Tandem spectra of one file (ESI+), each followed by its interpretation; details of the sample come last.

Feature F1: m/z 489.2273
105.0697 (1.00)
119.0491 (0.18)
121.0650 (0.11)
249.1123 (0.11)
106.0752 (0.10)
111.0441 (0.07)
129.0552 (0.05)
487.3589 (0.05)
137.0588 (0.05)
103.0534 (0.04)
Ion formula probably C30H33O6+. Another ion of the same compound would help confirm this. Estimated probability 0.74. tR 7.5 min.
Peak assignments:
  m/z 103.0534 C8H7+
  m/z 105.0697 C8H9+
  m/z 111.0441 C6H7O2+
  m/z 119.0491 C8H7O+
  m/z 121.0650 C8H9O+
  m/z 129.0552 C6H9O3+
  m/z 137.0588 C8H9O2+
  m/z 249.1123 C14H17O4+

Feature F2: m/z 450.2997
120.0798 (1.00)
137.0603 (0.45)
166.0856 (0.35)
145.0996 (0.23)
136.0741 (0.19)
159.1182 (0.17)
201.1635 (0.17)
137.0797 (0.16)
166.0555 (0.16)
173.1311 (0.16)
Likely the lipid FA 20:5 amide of phenylalanine (C29H39NO3, [M+H]+). Estimated probability 0.76. tR 7.6 min.
Peak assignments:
  m/z 120.0798 C8H10N+
  m/z 137.0603 C8H9O2+
  m/z 166.0856 C9H12NO2+
  m/z 201.1635 C15H21+

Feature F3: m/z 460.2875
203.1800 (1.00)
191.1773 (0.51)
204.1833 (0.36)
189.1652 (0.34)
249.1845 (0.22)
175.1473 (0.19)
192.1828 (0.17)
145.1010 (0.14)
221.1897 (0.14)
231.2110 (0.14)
Fragments with one fitting formula: 145.1010 C11H13+. No formula scored well. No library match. tR 7.6 min.

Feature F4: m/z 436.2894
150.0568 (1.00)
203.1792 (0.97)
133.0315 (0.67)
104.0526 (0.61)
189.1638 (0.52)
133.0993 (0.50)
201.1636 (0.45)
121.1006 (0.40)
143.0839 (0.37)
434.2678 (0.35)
Fragments with one fitting formula: 121.1006 C9H13+. No formula scored well. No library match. tR 7.6 min.

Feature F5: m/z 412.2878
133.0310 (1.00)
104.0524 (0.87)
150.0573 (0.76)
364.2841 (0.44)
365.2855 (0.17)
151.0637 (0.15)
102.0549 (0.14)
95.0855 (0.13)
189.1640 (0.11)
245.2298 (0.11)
A weak lead: FA 18:2 amide of methionine, C23H41NO3S, [M+H]+. Estimated probability 0.58. tR 7.7 min.
Peak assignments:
  m/z 95.0855 C7H11+
  m/z 102.0549 C4H8NO2+
  m/z 104.0524 C4H10NS+
  m/z 133.0310 C5H9O2S+
  m/z 150.0573 C5H12NO2S+
  m/z 189.1640 C14H21+
  m/z 245.2298 C15H33S+ (C8H9NO3 lost)
  m/z 364.2841 C22H38NO3+ (CH4S lost)

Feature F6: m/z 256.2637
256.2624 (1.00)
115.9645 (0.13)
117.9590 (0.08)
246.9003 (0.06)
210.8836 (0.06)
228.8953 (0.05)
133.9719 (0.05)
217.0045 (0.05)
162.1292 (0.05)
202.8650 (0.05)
Composition C16H34NO+; not identified further. This scan alone may not settle the call. tR 7.7 min.

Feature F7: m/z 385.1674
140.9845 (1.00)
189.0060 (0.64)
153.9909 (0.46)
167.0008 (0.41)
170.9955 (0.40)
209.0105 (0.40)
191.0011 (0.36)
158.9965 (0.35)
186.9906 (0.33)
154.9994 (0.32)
Reads as metal adduct ion. Estimated probability 0.65. tR 7.8 min.

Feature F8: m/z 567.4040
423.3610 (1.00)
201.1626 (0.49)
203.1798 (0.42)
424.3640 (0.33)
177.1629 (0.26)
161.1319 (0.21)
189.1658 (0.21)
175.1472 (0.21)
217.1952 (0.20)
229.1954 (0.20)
Ion formula probably C36H55O5+. Estimated probability 0.88. tR 7.8 min.
Possible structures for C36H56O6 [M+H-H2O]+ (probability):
  CC1=C(O)C(=O)CC(OC2CC(C)(C)CC3C4=CCC5C6(C)CCC(O)C(C)(CO)C6CCC5(C)C4(C)CCC23C)O1, p=14%
  something else, p=86%
Peak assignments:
  m/z 161.1319 C12H17+
  m/z 175.1472 C13H19+
  m/z 177.1629 C13H21+
  m/z 201.1626 C15H21+
  m/z 203.1798 C15H23+
  m/z 217.1952 C16H25+
  m/z 229.1954 C17H25+
  m/z 423.3610 C30H47O+ (C6H8O4 lost)

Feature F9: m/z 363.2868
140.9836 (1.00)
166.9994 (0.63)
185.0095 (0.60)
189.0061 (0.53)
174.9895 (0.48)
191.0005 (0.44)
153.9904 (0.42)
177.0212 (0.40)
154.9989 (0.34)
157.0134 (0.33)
Fragments with one fitting formula: 157.0134 C6H5O5+. No formula scored well. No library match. tR 7.8 min.

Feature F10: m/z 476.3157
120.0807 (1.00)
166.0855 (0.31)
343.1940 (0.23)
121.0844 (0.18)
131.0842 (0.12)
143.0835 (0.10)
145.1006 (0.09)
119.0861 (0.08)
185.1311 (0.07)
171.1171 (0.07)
Likely the lipid FA 22:6 amide of phenylalanine (C31H41NO3, [M+H]+). Estimated probability 0.72. tR 7.9 min.
Peak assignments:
  m/z 119.0861 C9H11+
  m/z 120.0807 C8H10N+
  m/z 145.1006 C11H13+
  m/z 166.0855 C9H12NO2+
  m/z 171.1171 C13H15+
  m/z 185.1311 C14H17+

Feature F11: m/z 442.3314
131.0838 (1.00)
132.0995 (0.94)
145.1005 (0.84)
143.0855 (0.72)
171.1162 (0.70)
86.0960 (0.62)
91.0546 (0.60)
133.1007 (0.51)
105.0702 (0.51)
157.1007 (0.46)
A weak lead: FA 22:6 amide of leucine, C28H43NO3, [M+H]+. tR 7.9 min.

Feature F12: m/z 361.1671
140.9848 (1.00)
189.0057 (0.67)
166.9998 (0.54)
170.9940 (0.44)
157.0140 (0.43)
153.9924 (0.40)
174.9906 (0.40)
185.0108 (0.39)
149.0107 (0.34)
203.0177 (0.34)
Reads as metal adduct ion. Estimated probability 0.82. tR 7.9 min.

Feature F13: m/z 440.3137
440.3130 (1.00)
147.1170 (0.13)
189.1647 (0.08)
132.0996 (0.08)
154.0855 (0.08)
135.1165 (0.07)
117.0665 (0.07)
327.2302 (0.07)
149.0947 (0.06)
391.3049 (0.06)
Composition C26H43NNaO3+; not identified further. Another ion of the same compound would help confirm this. tR 7.9 min.

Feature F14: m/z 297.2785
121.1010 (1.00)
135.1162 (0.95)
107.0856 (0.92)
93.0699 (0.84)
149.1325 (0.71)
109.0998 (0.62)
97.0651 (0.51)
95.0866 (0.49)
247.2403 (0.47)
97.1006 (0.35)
Ion C19H37O2+, likely [M+H]+ of C19H36O2; structure open. Estimated probability 0.80. tR 8.0 min.
Peak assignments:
  m/z 93.0699 C7H9+
  m/z 97.0651 C6H9O+
  m/z 97.1006 C7H13+
  m/z 107.0856 C8H11+ (C11H26O2 lost)
  m/z 121.1010 C9H13+ (C10H24O2 lost)
  m/z 135.1162 C10H15+ (C9H22O2 lost)
  m/z 149.1325 C11H17+ (C8H20O2 lost)

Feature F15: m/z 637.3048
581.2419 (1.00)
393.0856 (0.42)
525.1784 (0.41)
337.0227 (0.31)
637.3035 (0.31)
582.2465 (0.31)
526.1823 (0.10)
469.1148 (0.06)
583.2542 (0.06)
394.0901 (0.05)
Ion formula probably C33H51O8P2+. Estimated probability 0.58. tR 8.1 min.
Possible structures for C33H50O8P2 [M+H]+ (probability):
  CC(C)(C)c1ccc(OP2(=O)OCC3(CO2)COP(=O)(Oc2ccc(C(C)(C)C)cc2C(C)(C)C)OC3)c(C(C)(C)C)c1, p=47%
  something else, p=53%
Peak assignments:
  m/z 337.0227 C11H15O8P2+
  m/z 393.0856 C15H23O8P2+
  m/z 469.1148 C21H27O8P2+ (C12H24 lost)
  m/z 525.1784 C25H35O8P2+ (C8H16 lost)
  m/z 581.2419 C29H43O8P2+ (C4H8 lost)
  m/z 637.3035 C33H51O8P2+ precursor

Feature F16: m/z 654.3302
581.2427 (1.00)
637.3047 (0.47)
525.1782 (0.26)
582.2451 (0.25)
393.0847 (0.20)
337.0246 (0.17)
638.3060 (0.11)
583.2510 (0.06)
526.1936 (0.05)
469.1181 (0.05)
Tentative formulas, best first: C42H44N3O4+, score 0.14. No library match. tR 8.1 min.

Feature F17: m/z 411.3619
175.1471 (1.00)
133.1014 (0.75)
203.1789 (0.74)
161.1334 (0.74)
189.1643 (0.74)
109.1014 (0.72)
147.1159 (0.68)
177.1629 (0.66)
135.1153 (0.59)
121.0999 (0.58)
Ion C29H47O+, likely [M+H]+ of C29H46O; structure open. Estimated probability 0.83. tR 8.2 min.
Possible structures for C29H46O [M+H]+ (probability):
  CC1(C)CCC2CCC3(C)C(=CCC4C5(C)CCC(=O)C(C)(C)C5CCC43C)C2C1, p=29%
  CC1CCC2(C)CCC3(C)C(=CCC4C5(C)CCC(=O)C(C)C5CCC43C)C2C1C, p=3%
  something else, p=68%
Peak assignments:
  m/z 109.1014 C8H13+
  m/z 121.0999 C9H13+
  m/z 133.1014 C10H13+
  m/z 147.1159 C11H15+
  m/z 175.1471 C13H19+
  m/z 177.1629 C13H21+
  m/z 189.1643 C14H21+
  m/z 203.1789 C15H23+

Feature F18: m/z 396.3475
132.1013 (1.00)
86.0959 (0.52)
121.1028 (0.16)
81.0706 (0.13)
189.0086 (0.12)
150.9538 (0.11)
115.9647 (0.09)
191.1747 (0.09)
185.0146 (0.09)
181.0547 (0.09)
Likely the lipid FA 18:1 amide of leucine (C24H45NO3, [M+H]+). Estimated probability 0.76. tR 8.3 min.
Peak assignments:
  m/z 81.0706 C6H9+
  m/z 86.0959 C5H12N+
  m/z 132.1013 C6H14NO2+

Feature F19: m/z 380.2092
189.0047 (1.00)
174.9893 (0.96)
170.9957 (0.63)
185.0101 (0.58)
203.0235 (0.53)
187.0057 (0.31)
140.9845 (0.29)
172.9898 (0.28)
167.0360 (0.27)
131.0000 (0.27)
Reads as metal adduct ion. Estimated probability 0.60. tR 8.4 min.

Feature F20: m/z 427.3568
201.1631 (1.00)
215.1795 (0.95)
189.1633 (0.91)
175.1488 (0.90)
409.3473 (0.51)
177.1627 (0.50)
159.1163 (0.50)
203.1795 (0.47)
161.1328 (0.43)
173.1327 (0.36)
Tentative formulas, best first: C29H47O2+, score 0.92. Assuming C29H47O2+: main product ions: 215.1795 C16H23+, 203.1795 C15H23+, 201.1631 C15H21+, 189.1633 C14H21+, 177.1627 C13H21+, 173.1327 C13H17+, 161.1328 C12H17+, 159.1163 C12H15+. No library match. tR 8.4 min.

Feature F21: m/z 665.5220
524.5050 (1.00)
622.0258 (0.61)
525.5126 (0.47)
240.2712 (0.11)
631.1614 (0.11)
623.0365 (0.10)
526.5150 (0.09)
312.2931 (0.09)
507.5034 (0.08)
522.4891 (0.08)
A weak lead: PE-Cer 33:0;O3, C35H73N2O7P, [M+H]+. tR 8.8 min.

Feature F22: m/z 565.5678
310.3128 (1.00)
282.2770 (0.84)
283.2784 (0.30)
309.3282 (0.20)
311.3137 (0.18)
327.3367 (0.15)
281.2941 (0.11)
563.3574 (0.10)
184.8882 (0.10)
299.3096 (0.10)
Composition C36H73N2O2+; not identified further. This scan alone may not settle the call. tR 8.9 min.

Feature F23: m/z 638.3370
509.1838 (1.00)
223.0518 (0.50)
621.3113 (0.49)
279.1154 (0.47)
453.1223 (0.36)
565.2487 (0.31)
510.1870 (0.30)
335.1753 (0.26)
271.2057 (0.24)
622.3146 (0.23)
[M+NH4]+ of C33H50O7P2; best candidate, uncertain: CC(C)(C)c1ccc(OP2OCC3(CO2)COP(=O)(Oc2ccc(C(C)(C)C)cc2C(C)(C)C)OC3)c(C(C)(C)C)c1. Estimated probability 0.54. tR 9.1 min.
Possible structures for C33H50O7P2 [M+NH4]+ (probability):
  CC(C)(C)c1ccc(OP2OCC3(CO2)COP(=O)(Oc2ccc(C(C)(C)C)cc2C(C)(C)C)OC3)c(C(C)(C)C)c1, p=54%
  something else, p=46%
Peak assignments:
  m/z 223.0518 C11H12O3P+
  m/z 271.2057 C19H27O+
  m/z 279.1154 C22H15+
  m/z 335.1753 C19H28O3P+
  m/z 453.1223 C21H27O7P2+ (C12H27N lost)
  m/z 509.1838 C25H35O7P2+ (C8H19N lost)
  m/z 565.2487 C29H43O7P2+ (C4H11N lost)
  m/z 621.3113 C33H51O7P2+ (NH3 lost)

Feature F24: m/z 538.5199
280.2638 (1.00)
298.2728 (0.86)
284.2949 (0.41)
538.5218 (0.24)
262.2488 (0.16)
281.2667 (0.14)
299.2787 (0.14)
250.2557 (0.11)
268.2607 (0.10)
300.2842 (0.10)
Composition C34H68NO3+; not identified further. This scan alone may not settle the call. Estimated probability 0.92. tR 9.1 min.
Peak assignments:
  m/z 280.2638 C18H34NO+
  m/z 284.2949 C18H38NO+
  m/z 298.2728 C18H36NO2+
  m/z 538.5218 C34H68NO3+ precursor

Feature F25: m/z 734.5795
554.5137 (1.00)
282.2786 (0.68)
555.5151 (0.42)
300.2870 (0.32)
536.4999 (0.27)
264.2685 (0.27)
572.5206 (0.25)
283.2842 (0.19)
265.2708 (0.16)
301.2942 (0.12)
Ion C40H80NO10+, likely [M+H]+ of C40H79NO10; structure open. This scan alone may not settle the call. Estimated probability 0.87. tR 9.2 min.
Peak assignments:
  m/z 264.2685 C18H34N+
  m/z 282.2786 C18H36NO+
  m/z 554.5137 C34H68NO4+ (C6H12O6 lost)

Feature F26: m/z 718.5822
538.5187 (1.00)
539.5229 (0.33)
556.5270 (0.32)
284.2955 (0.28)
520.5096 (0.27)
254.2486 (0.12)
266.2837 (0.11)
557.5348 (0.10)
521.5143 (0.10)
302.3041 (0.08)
Likely the lipid HexCer 34:0;O3 (C40H79NO9, [M+H]+). Estimated probability 0.75. tR 9.4 min.
Peak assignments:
  m/z 266.2837 C18H36N+
  m/z 302.3041 C18H40NO2+
  m/z 538.5187 C34H68NO3+ (C6H12O6 lost)
  m/z 556.5270 C34H70NO4+ (C6H10O5 lost)

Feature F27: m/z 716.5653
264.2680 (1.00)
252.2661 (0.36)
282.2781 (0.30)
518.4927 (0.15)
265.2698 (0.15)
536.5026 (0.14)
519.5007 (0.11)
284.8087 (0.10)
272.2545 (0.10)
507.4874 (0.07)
Likely the lipid HexCer 34:1;O3 (C40H77NO9, [M+H]+). This scan alone may not settle the call. Estimated probability 0.71. tR 9.5 min.
Peak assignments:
  m/z 264.2680 C18H34N+
  m/z 282.2781 C18H36NO+
  m/z 518.4927 C34H64NO2+ (C6H14O7 lost)
  m/z 536.5026 C34H66NO3+ (C6H12O6 lost)

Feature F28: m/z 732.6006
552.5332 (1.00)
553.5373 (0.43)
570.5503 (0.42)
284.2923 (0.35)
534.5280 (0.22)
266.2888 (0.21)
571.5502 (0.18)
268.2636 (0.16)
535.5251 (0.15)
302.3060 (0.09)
Ion formula probably C41H82NO9+. This scan alone may not settle the call. tR 9.6 min.

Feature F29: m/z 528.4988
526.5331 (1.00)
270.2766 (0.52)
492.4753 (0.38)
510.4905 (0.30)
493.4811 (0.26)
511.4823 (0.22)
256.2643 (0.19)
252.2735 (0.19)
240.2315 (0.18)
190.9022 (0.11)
Ion C32H66NO4+, likely [M+H]+ of C32H65NO4; structure open. tR 9.6 min.

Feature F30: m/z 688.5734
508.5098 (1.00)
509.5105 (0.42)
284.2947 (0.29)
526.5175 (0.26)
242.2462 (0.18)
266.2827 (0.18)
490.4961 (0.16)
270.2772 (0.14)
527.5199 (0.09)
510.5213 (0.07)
Composition C39H78NO8+; not identified further. tR 9.6 min.

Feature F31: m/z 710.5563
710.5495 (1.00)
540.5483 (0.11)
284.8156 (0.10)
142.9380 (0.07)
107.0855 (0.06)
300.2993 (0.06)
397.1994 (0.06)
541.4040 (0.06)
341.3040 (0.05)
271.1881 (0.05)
Composition C39H77NNaO8+; not identified further. Another ion of the same compound would help confirm this. tR 9.6 min.

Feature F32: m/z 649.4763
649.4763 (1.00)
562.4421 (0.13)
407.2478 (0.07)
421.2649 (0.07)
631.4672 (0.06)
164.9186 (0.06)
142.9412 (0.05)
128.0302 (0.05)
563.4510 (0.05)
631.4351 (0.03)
Composition C35H66N2NaO7+; not identified further. This scan alone may not settle the call. tR 9.6 min.

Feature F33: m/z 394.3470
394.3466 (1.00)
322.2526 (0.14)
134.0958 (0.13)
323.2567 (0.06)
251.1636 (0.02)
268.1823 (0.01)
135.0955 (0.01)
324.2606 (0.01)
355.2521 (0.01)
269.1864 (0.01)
Likely DODPA, CC(C)(C)CC(C)(C)c1ccc(Nc2ccc(C(C)(C)CC(C)(C)C)cc2)cc1 (C28H43N, [M+H]+). Class: Benzene and substituted derivatives. This scan alone may not settle the call. Estimated probability 0.72. tR 9.7 min.
Possible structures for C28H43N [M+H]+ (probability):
  DODPA, CC(C)(C)CC(C)(C)c1ccc(Nc2ccc(C(C)(C)CC(C)(C)C)cc2)cc1, p=72%
  CCC(C)CC(C)(C)c1ccc(Nc2ccc(C(C)(C)CC(C)(C)C)cc2)cc1, p=5%
  something else, p=23%
Peak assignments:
  m/z 134.0958 C9H12N+
  m/z 322.2526 C23H32N+ (C5H12 lost)
  m/z 394.3466 C28H44N+ precursor

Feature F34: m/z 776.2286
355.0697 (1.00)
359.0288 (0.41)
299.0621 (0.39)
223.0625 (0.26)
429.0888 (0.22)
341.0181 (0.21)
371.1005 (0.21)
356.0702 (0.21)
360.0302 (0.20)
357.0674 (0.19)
Reads as siloxane background ion. Estimated probability 0.95. tR 9.7 min.

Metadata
Organism or sample type: Mus musculus
Instrument: impact
Method: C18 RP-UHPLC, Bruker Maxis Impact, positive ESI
Health: healthy
Extract: methanol-water (1:1)
Material: caecum tissue
Project: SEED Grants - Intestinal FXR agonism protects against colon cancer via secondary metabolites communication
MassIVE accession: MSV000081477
